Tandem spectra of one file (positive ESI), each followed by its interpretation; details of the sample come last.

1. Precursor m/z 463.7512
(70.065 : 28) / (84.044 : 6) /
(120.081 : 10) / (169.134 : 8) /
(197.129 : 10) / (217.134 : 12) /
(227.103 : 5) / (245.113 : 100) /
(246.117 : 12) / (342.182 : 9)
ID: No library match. Formula: undetermined. Fragments with one fitting formula: 120.081 C8H10N+, 84.044 C4H6NO+, 70.065 C4H8N+. tR 5.6 min.

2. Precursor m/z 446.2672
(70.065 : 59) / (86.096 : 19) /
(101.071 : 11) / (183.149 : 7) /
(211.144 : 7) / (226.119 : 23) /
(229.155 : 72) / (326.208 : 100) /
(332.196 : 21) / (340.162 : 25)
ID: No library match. Formula: undetermined. Fragments with one fitting formula: 101.071 C4H9N2O+, 86.096 C5H12N+, 70.065 C4H8N+. tR 5.6 min.

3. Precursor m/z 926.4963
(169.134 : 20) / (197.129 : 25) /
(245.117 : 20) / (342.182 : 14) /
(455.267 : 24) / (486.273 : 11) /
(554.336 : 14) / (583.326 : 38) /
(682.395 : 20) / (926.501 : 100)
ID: Best ion formula, uncertain: C45H68N9O12+. A better scan would help confirm this. tR 5.6 min.

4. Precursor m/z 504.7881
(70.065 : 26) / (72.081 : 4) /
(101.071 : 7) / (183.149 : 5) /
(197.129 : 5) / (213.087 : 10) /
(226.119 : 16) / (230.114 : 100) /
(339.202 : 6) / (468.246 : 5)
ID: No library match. Formula: undetermined. Fragments with one fitting formula: 101.071 C4H9N2O+, 70.065 C4H8N+. tR 5.6 min.

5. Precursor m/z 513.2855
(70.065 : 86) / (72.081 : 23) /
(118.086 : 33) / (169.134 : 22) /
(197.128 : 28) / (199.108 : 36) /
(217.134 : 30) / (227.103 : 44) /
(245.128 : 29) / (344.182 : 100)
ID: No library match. Formula: undetermined. Fragments with one fitting formula: 118.086 C5H12NO2+, 72.081 C4H10N+, 70.065 C4H8N+. tR 5.6 min.

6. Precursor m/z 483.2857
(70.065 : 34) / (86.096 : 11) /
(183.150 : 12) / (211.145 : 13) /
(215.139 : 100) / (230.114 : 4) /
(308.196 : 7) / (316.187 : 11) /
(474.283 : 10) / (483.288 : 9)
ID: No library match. Formula: undetermined. Fragments with one fitting formula: 86.096 C5H12N+, 70.065 C4H8N+. tR 5.6 min.

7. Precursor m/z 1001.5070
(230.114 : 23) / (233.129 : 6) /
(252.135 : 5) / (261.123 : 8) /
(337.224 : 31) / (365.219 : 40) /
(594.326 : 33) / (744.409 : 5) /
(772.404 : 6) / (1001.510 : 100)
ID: Main product ions: 252.135 C12H18N3O3+, 233.129 C13H17N2O2+. Tentatively CCC(C)C(NC(=O)C1CCCN1C(=O)CNC(=O)C1CCCN1C(=O)C(Cc1ccccc1)NC(=O)C1CCCN1C(=O)C(N)Cc1ccc(O)cc1)C(=O)N1CCCC1C(=O)NC(CC(N)=O)C(=O)O or a related isomer (C50H68N10O12, [M+H]+). Class: Carboxylic acids and derivatives. tR 5.6 min.
Ranked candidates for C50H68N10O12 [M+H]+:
0.38 CCC(C)C(NC(=O)C1CCCN1C(=O)CNC(=O)C1CCCN1C(=O)C(Cc1ccccc1)NC(=O)C1CCCN1C(=O)C(N)Cc1ccc(O)cc1)C(=O)N1CCCC1C(=O)NC(CC(N)=O)C(=O)O
0.62 other

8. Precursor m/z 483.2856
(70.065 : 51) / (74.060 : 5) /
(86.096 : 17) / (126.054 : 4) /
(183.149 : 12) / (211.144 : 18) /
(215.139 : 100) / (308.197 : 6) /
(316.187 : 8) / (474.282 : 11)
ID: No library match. Formula: undetermined. Fragments with one fitting formula: 86.096 C5H12N+, 74.060 C3H8NO+, 70.065 C4H8N+. tR 5.6 min.

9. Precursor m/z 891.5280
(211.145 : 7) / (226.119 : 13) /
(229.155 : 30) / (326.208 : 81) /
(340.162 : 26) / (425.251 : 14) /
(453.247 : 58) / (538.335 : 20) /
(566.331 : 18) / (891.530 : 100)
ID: Peaks explained: 229.155 C11H21N2O3+, 226.119 C10H16N3O3+. Tentatively CCC(C)C(NC(=O)C(CC(N)=O)NC(=O)C(CCC(N)=O)NC(=O)C1CCCN1C(=O)C(N)CC(C)C)C(=O)N1CCCC1C(=O)N1CCCC1C(=O)NC(CC(C)C)C(=O)O or a related isomer (C42H70N10O11, [M+H]+). tR 5.6 min.
Ranked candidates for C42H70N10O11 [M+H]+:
0.13 CCC(C)C(NC(=O)C(CC(N)=O)NC(=O)C(CCC(N)=O)NC(=O)C1CCCN1C(=O)C(N)CC(C)C)C(=O)N1CCCC1C(=O)N1CCCC1C(=O)NC(CC(C)C)C(=O)O
0.87 other

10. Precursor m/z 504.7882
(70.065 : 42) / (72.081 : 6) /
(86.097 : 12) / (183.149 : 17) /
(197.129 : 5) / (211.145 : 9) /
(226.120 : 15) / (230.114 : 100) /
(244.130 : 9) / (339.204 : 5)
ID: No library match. Formula: undetermined. Fragments with one fitting formula: 86.097 C5H12N+, 72.081 C4H10N+, 70.065 C4H8N+. tR 5.6 min.

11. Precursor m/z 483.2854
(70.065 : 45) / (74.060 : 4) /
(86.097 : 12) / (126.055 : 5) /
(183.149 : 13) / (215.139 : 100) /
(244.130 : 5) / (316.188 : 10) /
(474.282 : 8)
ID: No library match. Formula candidates: C28H39N2O5+ (score 0.08, explains 92%). Fragments with one fitting formula: 86.097 C5H12N+, 70.065 C4H8N+. tR 5.6 min.

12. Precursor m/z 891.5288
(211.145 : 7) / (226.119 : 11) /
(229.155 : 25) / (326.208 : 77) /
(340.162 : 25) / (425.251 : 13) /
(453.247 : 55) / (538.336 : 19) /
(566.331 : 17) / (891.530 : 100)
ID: Tentatively CCC(C)C(NC(=O)C(CC(N)=O)NC(=O)C(CCC(N)=O)NC(=O)C1CCCN1C(=O)C(N)CC(C)C)C(=O)N1CCCC1C(=O)N1CCCC1C(=O)NC(CC(C)C)C(=O)O or a related isomer (C42H70N10O11, [M+H]+). tR 5.6 min.
Ranked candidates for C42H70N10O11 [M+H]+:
0.13 CCC(C)C(NC(=O)C(CC(N)=O)NC(=O)C(CCC(N)=O)NC(=O)C1CCCN1C(=O)C(N)CC(C)C)C(=O)N1CCCC1C(=O)N1CCCC1C(=O)NC(CC(C)C)C(=O)O
0.87 other

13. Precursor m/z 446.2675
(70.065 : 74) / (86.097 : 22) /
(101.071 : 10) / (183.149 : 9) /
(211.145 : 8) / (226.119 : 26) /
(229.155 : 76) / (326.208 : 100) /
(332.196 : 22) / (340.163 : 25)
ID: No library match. Formula: undetermined. Fragments with one fitting formula: 101.071 C4H9N2O+, 86.097 C5H12N+, 70.065 C4H8N+. tR 5.6 min.

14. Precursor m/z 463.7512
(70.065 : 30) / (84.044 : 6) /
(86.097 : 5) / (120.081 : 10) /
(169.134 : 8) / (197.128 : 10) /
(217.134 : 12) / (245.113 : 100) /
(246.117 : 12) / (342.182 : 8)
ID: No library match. Formula: undetermined. Fragments with one fitting formula: 120.081 C8H10N+, 70.065 C4H8N+. tR 5.6 min.

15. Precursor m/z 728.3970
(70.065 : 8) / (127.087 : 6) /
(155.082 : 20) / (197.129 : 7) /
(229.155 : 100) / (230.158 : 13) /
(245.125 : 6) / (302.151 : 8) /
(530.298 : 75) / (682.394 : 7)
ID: Assigned ions: 682.394 C35H52N7O7+, 229.155 C11H21N2O3+, 197.129 C10H17N2O2+, 155.082 C7H11N2O2+, 127.087 C6H11N2O+, 70.065 C4H8N+. Best ion formula, uncertain: C36H54N7O9+. tR 5.6 min.

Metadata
Sample origin: Burkholderia multivorans
Acquired on: impact II
Treatment: untreated control
Medium: LB
Strain: CF2
Time: 48 h
Extract: solid-phase extraction
Study: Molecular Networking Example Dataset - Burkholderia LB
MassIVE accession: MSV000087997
